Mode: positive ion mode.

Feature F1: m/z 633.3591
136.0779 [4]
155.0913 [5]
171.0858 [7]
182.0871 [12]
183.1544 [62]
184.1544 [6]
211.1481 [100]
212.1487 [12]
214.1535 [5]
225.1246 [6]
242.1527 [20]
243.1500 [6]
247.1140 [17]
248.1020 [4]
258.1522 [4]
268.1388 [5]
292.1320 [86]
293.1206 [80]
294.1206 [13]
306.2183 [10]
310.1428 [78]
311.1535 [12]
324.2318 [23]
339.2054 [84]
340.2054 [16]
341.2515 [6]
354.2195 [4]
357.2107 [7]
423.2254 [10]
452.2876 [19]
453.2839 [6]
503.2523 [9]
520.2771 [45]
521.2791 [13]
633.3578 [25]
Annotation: Ion C31H49N6O8+, likely [M+H]+ of C31H48N6O8; structure open. A better scan would help confirm this. Estimated probability 0.88. It comes off at 3.0 min.
Peak formulas, by exact mass: 136.0779: C8H10NO+; 211.1481: C16H19+; 225.1246: C11H17N2O3+; 243.1500: C15H19N2O+; 258.1522: C16H20NO2+; 520.2771: C25H38N5O7+; 633.3578: C31H49N6O8+ precursor

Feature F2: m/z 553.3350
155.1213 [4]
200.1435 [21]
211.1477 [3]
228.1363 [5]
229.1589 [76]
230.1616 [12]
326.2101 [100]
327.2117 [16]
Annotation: Tentatively CCC(C)C(NC(=O)C(N)CC(N)=O)C(=O)N1CCCC1C(=O)N1CCCC1C(=O)NC(CC(C)C)C(=O)O or a related isomer (C26H44N6O7, [M+H]+). A better scan would help confirm this. Estimated probability 0.51. It comes off at 3.1 min.
Possible structures for C26H44N6O7 [M+H]+ (probability): CCC(C)C(NC(=O)C(N)CC(N)=O)C(=O)N1CCCC1C(=O)N1CCCC1C(=O)NC(CC(C)C)C(=O)O: 0.29; CCC(C)C(NC(=O)C1CCCN1C(=O)C1CCCN1C(=O)C(NC(=O)C(N)CC(N)=O)C(C)CC)C(=O)O (in silico): 0.04; other: 0.67
Peak formulas, by exact mass: 200.1435: C14H18N+; 228.1363: C10H18N3O3+; 229.1589: C16H21O+

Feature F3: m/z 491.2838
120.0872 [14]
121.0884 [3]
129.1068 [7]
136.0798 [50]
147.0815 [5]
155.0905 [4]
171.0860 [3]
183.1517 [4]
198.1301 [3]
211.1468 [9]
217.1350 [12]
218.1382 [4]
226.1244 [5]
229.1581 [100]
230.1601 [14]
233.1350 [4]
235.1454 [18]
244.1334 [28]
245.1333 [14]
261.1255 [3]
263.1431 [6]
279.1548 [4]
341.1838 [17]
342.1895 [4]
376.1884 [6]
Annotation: Ion C25H39N4O6+, likely [M+H]+ of C25H38N4O6; structure open. A better scan would help confirm this. Estimated probability 0.80. It comes off at 2.6 min.
Possible structures for C25H38N4O6 [M+H]+ (probability): tyrosyl-l-valyl-l-prolyl-l-leucine, CC(C)CC(NC(=O)C1CCCN1C(=O)C(NC(=O)C(N)Cc1ccc(O)cc1)C(C)C)C(=O)O: 0.09; CCC(C)C(NC(=O)C1CCCN1C(=O)C(NC(=O)C(N)Cc1ccc(O)cc1)C(C)C)C(=O)O (in silico): 0.04; other: 0.87
Peak formulas, by exact mass: 147.0815: C10H11O+; 183.1517: C10H19N2O+; 217.1350: C13H17N2O+; 226.1244: C15H16NO+; 235.1454: C13H19N2O2+; 245.1333: C19H17+; 279.1548: C11H23N2O6+

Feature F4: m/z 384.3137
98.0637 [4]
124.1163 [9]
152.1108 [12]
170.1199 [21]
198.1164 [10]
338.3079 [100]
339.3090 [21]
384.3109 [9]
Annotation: Tentative composition C22H42NO4+. Estimated probability 0.75. It comes off at 6.9 min.
Peak formulas, by exact mass: 170.1199: C9H16NO2+; 338.3079: C21H40NO2+ (CH2O2 lost); 384.3109: C22H42NO4+ precursor

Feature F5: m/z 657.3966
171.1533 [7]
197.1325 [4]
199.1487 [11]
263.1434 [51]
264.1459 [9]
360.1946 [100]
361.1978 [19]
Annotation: Tentatively CC(C)C(N)C(=O)NC(C(=O)NC(C(=O)N1CCCC1C(=O)N1CCCC1C(=O)NC(Cc1ccccc1)C(=O)O)C(C)C)C(C)C or a related isomer (C34H52N6O7, [M+H]+). A better scan would help confirm this. Estimated probability 0.68. It comes off at 3.6 min.
Possible structures for C34H52N6O7 [M+H]+ (probability): CC(C)C(N)C(=O)NC(C(=O)NC(C(=O)N1CCCC1C(=O)N1CCCC1C(=O)NC(Cc1ccccc1)C(=O)O)C(C)C)C(C)C: 0.68; other: 0.32
Peak formulas, by exact mass: 199.1487: C15H19+

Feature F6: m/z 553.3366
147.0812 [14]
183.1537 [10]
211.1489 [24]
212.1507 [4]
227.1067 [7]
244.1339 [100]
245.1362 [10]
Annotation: Tentative composition C26H45N6O7+. Estimated probability 0.54. It comes off at 2.5 min.
Possible structures for C26H44N6O7 [M+H]+ (probability): CC(C)CC(N)C(=O)N1CCCC1C(=O)NC(C(=O)N1CCCC1C(=O)NC(CCC(N)=O)C(=O)O)C(C)C: 0.22; other: 0.78
Peak formulas, by exact mass: 147.0812: C10H11O+; 211.1489: C16H19+; 244.1339: C15H18NO2+

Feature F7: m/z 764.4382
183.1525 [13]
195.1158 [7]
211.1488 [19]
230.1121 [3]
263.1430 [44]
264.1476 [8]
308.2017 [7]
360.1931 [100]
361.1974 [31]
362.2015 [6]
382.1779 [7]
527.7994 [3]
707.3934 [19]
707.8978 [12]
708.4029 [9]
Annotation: Tentative composition C38H59N7NaO8+. Another ion of the same compound would help confirm this. Estimated probability 0.54. It comes off at 4.4 min.

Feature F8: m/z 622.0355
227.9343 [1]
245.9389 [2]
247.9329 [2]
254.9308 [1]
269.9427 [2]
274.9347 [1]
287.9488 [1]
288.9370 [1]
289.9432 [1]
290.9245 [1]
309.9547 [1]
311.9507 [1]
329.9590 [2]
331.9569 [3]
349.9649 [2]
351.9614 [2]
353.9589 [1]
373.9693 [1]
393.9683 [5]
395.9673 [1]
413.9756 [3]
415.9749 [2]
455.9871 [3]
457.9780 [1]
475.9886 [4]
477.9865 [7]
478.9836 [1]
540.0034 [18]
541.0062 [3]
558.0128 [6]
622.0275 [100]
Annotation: Likely inorganic or metal-containing ion. A better scan would help confirm this. Estimated probability 0.59. It comes off at 1.8 min.

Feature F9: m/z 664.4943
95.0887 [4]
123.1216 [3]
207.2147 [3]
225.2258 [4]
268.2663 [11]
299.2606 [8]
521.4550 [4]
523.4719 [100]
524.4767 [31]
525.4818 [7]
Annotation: Probably PE 30:0, C35H70NO8P, as [M+H]+. A better scan would help confirm this. Estimated probability 0.74. It comes off at 8.2 min.
Peak formulas, by exact mass: 268.2663: C17H34NO+; 299.2606: C18H35O3+; 523.4719: C33H63O4+

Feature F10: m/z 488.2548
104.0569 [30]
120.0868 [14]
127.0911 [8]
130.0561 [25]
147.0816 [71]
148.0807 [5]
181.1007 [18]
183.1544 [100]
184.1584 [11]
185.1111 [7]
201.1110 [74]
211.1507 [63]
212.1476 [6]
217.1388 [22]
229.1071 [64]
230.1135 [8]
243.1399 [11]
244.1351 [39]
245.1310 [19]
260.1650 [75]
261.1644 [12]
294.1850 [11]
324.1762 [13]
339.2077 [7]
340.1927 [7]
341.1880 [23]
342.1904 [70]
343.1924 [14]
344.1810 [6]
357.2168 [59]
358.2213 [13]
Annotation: Ion C21H38N5O6S+, likely [M+H]+ of C21H37N5O6S; structure open. Estimated probability 0.71. It comes off at 2.1 min.
Peak formulas, by exact mass: 147.0816: C10H11O+; 148.0807: C6H14NOS+; 185.1111: C9H17N2S+; 212.1476: C12H22NS+; 217.1388: C10H21N2OS+

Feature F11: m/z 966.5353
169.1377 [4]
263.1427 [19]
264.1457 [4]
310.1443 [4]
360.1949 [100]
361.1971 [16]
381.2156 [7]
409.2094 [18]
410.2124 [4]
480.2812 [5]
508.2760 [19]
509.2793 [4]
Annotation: Tentative composition C48H72N9O12+. A better scan would help confirm this. Estimated probability 0.67. It comes off at 4.1 min.

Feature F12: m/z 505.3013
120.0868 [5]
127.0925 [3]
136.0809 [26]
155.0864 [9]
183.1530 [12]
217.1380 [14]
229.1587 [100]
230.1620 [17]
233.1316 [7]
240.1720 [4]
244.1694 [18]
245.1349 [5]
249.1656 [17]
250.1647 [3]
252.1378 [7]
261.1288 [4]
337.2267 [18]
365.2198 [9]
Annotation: Tentatively CCC(C)C(NC(=O)C1CCCN1C(=O)C(NC(=O)C(N)Cc1ccc(O)cc1)C(C)CC)C(=O)O or a related isomer (C26H40N4O6, [M+H]+). A better scan would help confirm this. Estimated probability 0.50. It comes off at 3.2 min.
Possible structures for C26H40N4O6 [M+H]+ (probability): CCC(C)C(NC(=O)C1CCCN1C(=O)C(NC(=O)C(N)Cc1ccc(O)cc1)C(C)CC)C(=O)O: 0.27; other: 0.73
Peak formulas, by exact mass: 155.0864: C12H11+; 229.1587: C16H21O+; 240.1720: C12H22N3O2+; 245.1349: C19H17+; 249.1656: C19H21+; 365.2198: C18H29N4O4+

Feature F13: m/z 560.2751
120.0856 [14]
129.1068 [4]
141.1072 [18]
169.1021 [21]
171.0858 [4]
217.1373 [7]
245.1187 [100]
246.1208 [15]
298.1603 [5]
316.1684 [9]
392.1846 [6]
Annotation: Likely CC(N)C(=O)N1CCCC1C(=O)NC(Cc1ccccc1)C(=O)N1CCCC1C(=O)NC(CCC(=O)O)C(=O)O or a close isomer (C27H37N5O8, [M+H]+). Estimated probability 0.75. It comes off at 2.6 min.
Possible structures for C27H37N5O8 [M+H]+ (probability): CC(N)C(=O)N1CCCC1C(=O)NC(Cc1ccccc1)C(=O)N1CCCC1C(=O)NC(CCC(=O)O)C(=O)O: 0.75; other: 0.25
Peak formulas, by exact mass: 169.1021: C13H13+; 217.1373: C13H17N2O+; 245.1187: C15H17O3+

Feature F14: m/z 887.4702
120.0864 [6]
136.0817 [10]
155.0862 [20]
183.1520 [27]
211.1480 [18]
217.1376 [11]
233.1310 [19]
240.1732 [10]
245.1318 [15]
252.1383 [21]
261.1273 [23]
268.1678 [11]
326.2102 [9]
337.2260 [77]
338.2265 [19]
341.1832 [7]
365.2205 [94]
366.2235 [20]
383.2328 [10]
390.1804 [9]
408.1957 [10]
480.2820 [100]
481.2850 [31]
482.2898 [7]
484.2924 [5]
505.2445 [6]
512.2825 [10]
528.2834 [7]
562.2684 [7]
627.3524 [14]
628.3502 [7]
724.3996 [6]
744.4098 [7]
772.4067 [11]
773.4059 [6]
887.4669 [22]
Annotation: Tentative composition C46H63N8O10+. A better scan would help confirm this. Estimated probability 0.72. It comes off at 3.9 min.
Possible structures for C46H62N8O10 [M+H]+ (probability): CCC(C)C(NC(=O)C1CCCN1C(=O)CNC(=O)C1CCCN1C(=O)C(Cc1ccccc1)NC(=O)C1CCCN1C(=O)C(N)Cc1ccc(O)cc1)C(=O)N1CCCC1C(=O)O: 0.26; other: 0.74
Peak formulas, by exact mass: 155.0862: C12H11+; 183.1520: C10H19N2O+; 211.1480: C16H19+; 233.1310: C13H17N2O2+; 268.1678: C13H22N3O3+; 887.4669: C46H63N8O10+ precursor

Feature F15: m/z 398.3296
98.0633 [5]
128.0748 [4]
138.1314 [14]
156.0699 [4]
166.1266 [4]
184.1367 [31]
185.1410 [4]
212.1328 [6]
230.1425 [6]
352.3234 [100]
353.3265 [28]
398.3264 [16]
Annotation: Tentative composition C23H44NO4+. Estimated probability 0.75. It comes off at 7.3 min.
Peak formulas, by exact mass: 230.1425: C11H20NO4+; 352.3234: C22H42NO2+ (CH2O2 lost); 398.3264: C23H44NO4+ precursor

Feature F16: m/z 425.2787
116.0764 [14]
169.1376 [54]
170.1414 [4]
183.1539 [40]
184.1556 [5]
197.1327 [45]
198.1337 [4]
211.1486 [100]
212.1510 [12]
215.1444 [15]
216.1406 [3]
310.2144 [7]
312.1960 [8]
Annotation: Ion C21H37N4O5+, likely [M+H]+ of C21H36N4O5; structure open. A better scan would help confirm this. Estimated probability 0.84. It comes off at 2.8 min.
Possible structures for C21H36N4O5 [M+H]+ (probability): CC(C)CC(N)C(=O)N1CCCC1C(=O)NC(C(=O)N1CCCC1C(=O)O)C(C)C (in silico): 0.12; CCC(C)C(N)C(=O)N1CCCC1C(=O)NC(C(=O)N1CCCC1C(=O)O)C(C)C (in silico): 0.04; other: 0.84
Peak formulas, by exact mass: 197.1327: C15H17+; 211.1486: C16H19+; 215.1444: C15H19O+; 310.2144: C16H28N3O3+

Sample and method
Organism: Xanthomonas retroflexus and Paenibacillus amylolyticus
Instrument: microTOF LC
Time: 48 h
Treatment: co-culture interaction zone
Medium: 50% tryptic soy agar
Extract: pooled methanol, butanol and ethyl acetate
Data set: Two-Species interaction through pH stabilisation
Keywords: Metabolomics, Bacteria
Accession: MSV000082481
